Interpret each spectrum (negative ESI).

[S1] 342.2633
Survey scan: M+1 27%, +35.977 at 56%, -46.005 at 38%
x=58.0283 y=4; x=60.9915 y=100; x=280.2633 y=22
Composition C19H36NO4-; not identified further. This ion alone may not settle the call. Some main peaks are unassigned, so the spectrum may be mixed. Observed at 2.0 min. CE 35.

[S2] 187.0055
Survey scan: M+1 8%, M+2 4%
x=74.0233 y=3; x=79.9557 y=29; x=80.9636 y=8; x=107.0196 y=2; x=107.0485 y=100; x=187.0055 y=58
Tentative composition C7H7O4S-. The call may need more than this one scan. Some main peaks are unassigned, so the spectrum may be mixed. Observed at 2.0 min. CE 35.

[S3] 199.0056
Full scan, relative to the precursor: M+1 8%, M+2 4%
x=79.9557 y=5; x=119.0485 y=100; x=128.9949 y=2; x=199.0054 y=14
Composition C8H7O4S-; not identified further. This scan alone may not settle the call. Some main peaks are unassigned, so the spectrum may be mixed. Observed at 1.9 min. CE 35.

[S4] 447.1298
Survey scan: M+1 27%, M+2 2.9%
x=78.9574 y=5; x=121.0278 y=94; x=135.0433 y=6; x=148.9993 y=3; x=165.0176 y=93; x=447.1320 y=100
Candidate ion formulas, none certain: C23H19N4O6- 0.24. Observed at 2.0 min. CE 35.

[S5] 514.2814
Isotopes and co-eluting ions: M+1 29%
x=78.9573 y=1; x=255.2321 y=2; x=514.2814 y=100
Tentative composition C26H44NO7S-. (p = 0.73). Observed at 1.9 min. CE 35.
Annotated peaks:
m/z 255.2321 C16H31O2-
m/z 514.2814 precursor

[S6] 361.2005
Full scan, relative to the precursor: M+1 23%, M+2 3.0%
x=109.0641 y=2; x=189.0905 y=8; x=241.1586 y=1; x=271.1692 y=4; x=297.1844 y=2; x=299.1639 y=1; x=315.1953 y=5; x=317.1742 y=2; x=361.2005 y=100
Composition C21H29O5-; not identified further. (p = 0.99). Observed at 1.9 min. CE 35.
Annotated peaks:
m/z 241.1586 C17H21O- (loss of C4H8O4)
m/z 271.1692 C18H23O2- (loss of C3H6O3)
m/z 297.1844 C20H25O2- (loss of CH2O2 + H2O)
m/z 299.1639 C19H23O3- (loss of C2H6O2)
m/z 315.1953 C20H27O3- (loss of CH2O2)
m/z 317.1742 C19H25O4- (loss of C2H4O)
m/z 361.2005 precursor

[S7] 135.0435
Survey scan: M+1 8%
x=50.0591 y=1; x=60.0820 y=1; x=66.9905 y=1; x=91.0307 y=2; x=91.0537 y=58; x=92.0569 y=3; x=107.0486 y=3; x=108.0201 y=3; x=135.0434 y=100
Mass differences fit CO2 to 91.0537. Small ions: 108.0201 C4H2N3O-. Observed at 2.1 min. CE 35.

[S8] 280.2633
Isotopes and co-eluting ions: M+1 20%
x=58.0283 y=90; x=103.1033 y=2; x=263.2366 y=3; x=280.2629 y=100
Composition C18H34NO-; not identified further. Observed at 1.9 min. CE 35.

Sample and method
Source: Mus musculus
Mass spectrometer: Thermo Q Exactive Orbitrap
Sample: genotype: wild type dam; treatment: 13C-glucose infusion of dam for 3 hours; material: maternal serum; health: normal pregnancy (euglycemic); time: embryonic day 15
Data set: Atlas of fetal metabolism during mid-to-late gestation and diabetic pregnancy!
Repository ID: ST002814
